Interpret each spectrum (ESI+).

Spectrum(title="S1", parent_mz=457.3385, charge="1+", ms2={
    74.0972: (295, "C4H12N+"),
    96.0809: (135, "C6H10N+"),
    114.0917: (1000, "C6H12NO+"),
    131.1177: (111, "C6H15N2O+"),
    149.0590: 44,
    175.0747: 46,
    195.1511: 45,
    209.1637: 44,
    226.1916: (48, "C12H24N3O+"),
    227.1752: 218,
    244.2012: 140,
    340.2593: 70,
    357.2845: 175,
    439.3286: (260, "C23H43N4O4+")
})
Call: Ion C23H45N4O5+, likely [M+H]+ of C23H44N4O5; structure open. Confidence 0.82. RT = 3.4 min

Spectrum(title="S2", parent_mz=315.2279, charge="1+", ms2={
    57.0706: (69, "C4H9+"),
    74.0971: (1000, "C4H12N+"),
    83.0498: (69, "C5H7O+"),
    114.0918: (919, "C6H12NO+"),
    157.1016: (68, "C12H13+"),
    169.1010: (65, "C13H13+"),
    217.0802: 171,
    223.1136: 71,
    224.1284: 306,
    227.1078: 76,
    241.0848: 65,
    241.1223: 72,
    242.1377: 146,
    269.1183: 112
})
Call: Best ion formula, uncertain: C16H31N2O4+. Confidence 0.64. RT = 3.4 min

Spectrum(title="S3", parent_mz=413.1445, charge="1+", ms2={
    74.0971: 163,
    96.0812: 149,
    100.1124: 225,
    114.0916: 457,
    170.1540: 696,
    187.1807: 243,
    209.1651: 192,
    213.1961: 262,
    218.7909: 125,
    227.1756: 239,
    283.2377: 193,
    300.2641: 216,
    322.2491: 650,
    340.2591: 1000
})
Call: Composition C19H25O10+; not identified further. A better scan would help confirm this. Much of the strong signal is not assigned to this ion. RT = 3.3 min

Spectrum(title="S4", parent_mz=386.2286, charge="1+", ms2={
    74.0971: (110, "C4H12N+"),
    96.0812: (132, "C6H10N+"),
    113.1079: 36,
    114.0917: (1000, "C6H12NO+"),
    128.1073: (56, "C7H14NO+"),
    131.1182: (60, "C6H15N2O+"),
    142.1230: (44, "C8H16NO+"),
    224.1277: 30,
    226.1919: 30,
    227.1750: 36,
    238.1075: (77, "C12H16NO4+"),
    241.1909: (52, "C13H25N2O2+"),
    254.1864: (40, "C13H24N3O2+"),
    255.1711: 39
})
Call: Ion C18H32N3O6+, likely [M+H]+ of C18H31N3O6; structure open. Confidence 0.82. RT = 3.4 min

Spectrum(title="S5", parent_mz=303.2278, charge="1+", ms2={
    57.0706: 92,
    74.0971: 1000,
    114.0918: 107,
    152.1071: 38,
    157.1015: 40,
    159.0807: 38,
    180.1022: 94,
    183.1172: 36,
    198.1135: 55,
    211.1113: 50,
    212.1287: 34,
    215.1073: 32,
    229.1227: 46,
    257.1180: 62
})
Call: By mass alone: 114.0918 C6H12NO+, 74.0971 C4H12N+, 57.0706 C4H9+. Candidate ion formulas, none certain: C15H31N2O4+, score 0.47. RT = 3.4 min

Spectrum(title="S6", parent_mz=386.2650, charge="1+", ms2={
    69.0705: (41, "C5H9+"),
    74.0971: (131, "C4H12N+"),
    96.0812: (152, "C6H10N+"),
    114.0916: (1000, "C6H12NO+"),
    128.1071: (45, "C7H14NO+"),
    131.1181: 40,
    142.1227: (48, "C8H16NO+"),
    209.1644: 41,
    227.1754: 38,
    228.1589: 66,
    238.1075: 58,
    241.1913: 38,
    254.1859: 33,
    255.1704: (166, "C13H23N2O3+")
})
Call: Ion C19H36N3O5+, likely [M+H]+ of C19H35N3O5; structure open. Confidence 0.87. RT = 3.5 min

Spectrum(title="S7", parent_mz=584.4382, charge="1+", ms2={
    96.0812: (218, "C6H10N+"),
    114.0916: (726, "C6H12NO+ (piece *C(=O)CCCCCN)"),
    209.1649: (299, "C12H21N2O+"),
    227.1754: (254, "C12H23N2O2+ (piece *C(=O)CCCCCNC(=O)CCCCCN)"),
    228.1593: 359,
    245.1860: (129, "C12H25N2O3+ (piece *NCCCCCC(=O)NCCCCCC(=O)O)"),
    322.2487: 164,
    340.2592: 140,
    341.2431: (132, "C16H31N5O3+•"),
    358.2700: 149,
    453.3433: 104,
    471.3539: 208,
    566.4279: (134, "C30H56N5O5+"),
    584.4377: (1000, "precursor")
})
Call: [M+H]+ of C30H57N5O6, probably NCCCCCC(=O)NCCCCCC(=O)NCCCCCC(=O)NCCCCCC(=O)NCCCCCC(=O)O. Confidence 0.80. RT = 3.4 min.
Chance of each structure for C30H57N5O6 [M+H]+: NCCCCCC(=O)NCCCCCC(=O)NCCCCCC(=O)NCCCCCC(=O)NCCCCCC(=O)O 0.80; none of these 0.20

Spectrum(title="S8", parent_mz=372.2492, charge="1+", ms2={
    69.0706: (48, "C5H9+"),
    74.0971: (45, "C4H12N+"),
    96.0812: (136, "C6H10N+"),
    114.0916: (1000, "C6H12NO+"),
    159.1129: (66, "C7H15N2O2+"),
    209.1649: (82, "C12H21N2O+"),
    227.1754: (125, "C12H23N2O2+"),
    228.1594: (96, "C12H22NO3+"),
    244.2011: 33,
    255.1704: (166, "C13H23N2O3+"),
    272.1969: (181, "C13H26N3O3+"),
    308.2326: 41,
    327.2277: 111,
    354.2385: 188
})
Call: Ion C18H34N3O5+, likely [M+H]+ of C18H33N3O5; structure open. Confidence 0.76. RT = 3.4 min.
Chance of each structure for C18H33N3O5 [M+H]+: NC(=O)CCCCCNC(=O)CCCCCNC(=O)CCCCC(=O)O (in silico) 0.12; CC(=O)CCC(NC(=O)CCCCCNC(=O)CCCCCN)C(=O)O (in silico) 0.03; none of these 0.85

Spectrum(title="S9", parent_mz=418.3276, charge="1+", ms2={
    74.0970: (622, "C4H12N+"),
    96.0814: (121, "C6H10N+"),
    114.0917: (1000, "C6H12NO+"),
    132.1024: (221, "C6H14NO2+"),
    182.1165: 69,
    210.1127: (173, "C11H16NO3+"),
    214.1449: (85, "C11H20NO3+"),
    227.1760: (87, "C12H23N2O2+"),
    228.1592: 521,
    245.1859: (742, "C12H25N2O3+"),
    327.2278: 887,
    345.2373: 320,
    365.1197: 71,
    387.1570: 66
})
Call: Best ion formula, uncertain: C21H44N3O5+. Confidence 0.58. RT = 3.4 min

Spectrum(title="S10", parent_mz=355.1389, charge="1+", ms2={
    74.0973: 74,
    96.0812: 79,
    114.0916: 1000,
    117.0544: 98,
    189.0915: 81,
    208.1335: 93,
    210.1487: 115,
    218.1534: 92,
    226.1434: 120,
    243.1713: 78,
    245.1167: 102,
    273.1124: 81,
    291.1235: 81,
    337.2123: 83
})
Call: Best ion formula, uncertain: C17H23O8+. A better scan would help confirm this. Much of the strong signal is not assigned to this ion. RT = 3.3 min

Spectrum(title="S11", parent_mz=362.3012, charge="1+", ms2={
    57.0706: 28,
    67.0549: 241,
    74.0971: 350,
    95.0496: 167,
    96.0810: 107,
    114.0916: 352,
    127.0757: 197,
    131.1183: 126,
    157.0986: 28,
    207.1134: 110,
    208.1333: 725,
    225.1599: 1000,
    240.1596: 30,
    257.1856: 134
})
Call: By mass alone: 131.1183 C6H15N2O+, 127.0757 C7H11O2+, 114.0916 C6H12NO+, 96.0810 C6H10N+, 95.0496 C6H7O+, 74.0971 C4H12N+, 67.0549 C5H7+. Candidate ion formulas, none certain: C18H40N3O4+, score 0.11. RT = 3.3 min

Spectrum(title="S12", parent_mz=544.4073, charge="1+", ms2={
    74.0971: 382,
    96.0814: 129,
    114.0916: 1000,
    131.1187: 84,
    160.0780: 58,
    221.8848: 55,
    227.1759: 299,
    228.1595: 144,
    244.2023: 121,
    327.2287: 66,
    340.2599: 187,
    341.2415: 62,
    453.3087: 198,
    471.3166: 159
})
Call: By mass alone: 131.1187 C6H15N2O+, 114.0916 C6H12NO+, 96.0814 C6H10N+, 74.0971 C4H12N+. RT = 3.4 min

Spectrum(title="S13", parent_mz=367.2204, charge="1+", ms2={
    74.0969: (152, "C4H12N+"),
    173.0958: (156, "C12H13O+"),
    203.1068: 129,
    213.1271: 127,
    215.1069: (191, "C14H15O2+"),
    229.0847: 124,
    257.1172: 209,
    261.1121: 128,
    285.1135: 178,
    303.1222: 205,
    321.1360: 147,
    331.1187: 148,
    349.1336: 154,
    367.2212: (1000, "precursor")
})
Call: Ion C17H32N2NaO5+, likely [M+Na]+ of C17H32N2O5; structure open. This ion alone may not settle the call. Confidence 0.87. RT = 3.4 min

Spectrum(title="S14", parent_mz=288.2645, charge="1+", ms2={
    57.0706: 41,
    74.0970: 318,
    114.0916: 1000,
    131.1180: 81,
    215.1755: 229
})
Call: Candidate ion formulas, none certain: C15H34N3O2+, score 0.80. Top candidate: [M+H]+ of C15H33N3O2. Under C15H34N3O2+: fragments: 215.1755 C11H23N2O2+, 131.1180 C6H15N2O+, 114.0916 C6H12NO+, 74.0970 C4H12N+, 57.0706 C4H9+. RT = 3.3 min

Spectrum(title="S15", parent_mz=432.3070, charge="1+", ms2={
    57.0704: (91, "C4H9+"),
    74.0971: (1000, "C4H12N+"),
    89.0603: 386,
    96.0813: (667, "C6H10N+"),
    114.0916: (434, "C6H12NO+"),
    132.1014: 49,
    133.0858: 141,
    209.1273: 56,
    210.1127: (733, "C11H16NO3+"),
    228.1588: 107,
    303.3398: 56,
    323.1983: 58,
    341.2071: 449,
    414.1669: 55
})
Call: Best ion formula, uncertain: C21H42N3O6+. A better scan would help confirm this. Confidence 0.75. RT = 3.4 min

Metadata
Source given for the study: environmental samples
MS platform: Q Exactive HF
Preparation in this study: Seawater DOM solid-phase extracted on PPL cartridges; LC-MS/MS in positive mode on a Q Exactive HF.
Sample metadata: method: LC-MS/MS positive mode, Q Exactive HF; extract: PPL solid-phase extraction; setting: incubation experiment E2; material: seawater dissolved organic matter
Dataset: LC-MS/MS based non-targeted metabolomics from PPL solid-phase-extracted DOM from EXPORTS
Tags: DOM, LC-MS/MS
Repository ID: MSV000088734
